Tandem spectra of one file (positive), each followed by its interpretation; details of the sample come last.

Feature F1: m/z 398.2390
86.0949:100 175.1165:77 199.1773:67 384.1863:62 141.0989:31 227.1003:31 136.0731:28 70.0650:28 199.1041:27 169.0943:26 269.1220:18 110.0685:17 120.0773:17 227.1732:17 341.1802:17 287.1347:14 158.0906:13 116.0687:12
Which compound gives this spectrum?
Fragments with one fitting formula: 116.0687 C5H10NO2+, 86.0949 C5H12N+, 70.0650 C4H8N+. Commonly read as 86.0949 (leucine or isoleucine immonium), 70.0650 (proline immonium), though other structures fit. Retention 171 s.

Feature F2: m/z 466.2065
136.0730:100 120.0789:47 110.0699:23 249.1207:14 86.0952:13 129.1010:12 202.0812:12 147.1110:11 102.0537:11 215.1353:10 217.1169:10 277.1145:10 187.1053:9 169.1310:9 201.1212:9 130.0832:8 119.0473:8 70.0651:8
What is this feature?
Ion formula probably C19H33N5NaO5S+. Another ion of the same compound would help confirm this. Confidence 0.66. Retention 172 s.

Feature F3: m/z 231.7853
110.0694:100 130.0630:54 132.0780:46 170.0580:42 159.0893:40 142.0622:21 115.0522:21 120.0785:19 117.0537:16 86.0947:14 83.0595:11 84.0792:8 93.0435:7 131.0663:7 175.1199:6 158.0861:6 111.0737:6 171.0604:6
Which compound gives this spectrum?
No confident match or formula. Retention 172 s.

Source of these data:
Organism: Mus musculus
Acquired on: impact
Study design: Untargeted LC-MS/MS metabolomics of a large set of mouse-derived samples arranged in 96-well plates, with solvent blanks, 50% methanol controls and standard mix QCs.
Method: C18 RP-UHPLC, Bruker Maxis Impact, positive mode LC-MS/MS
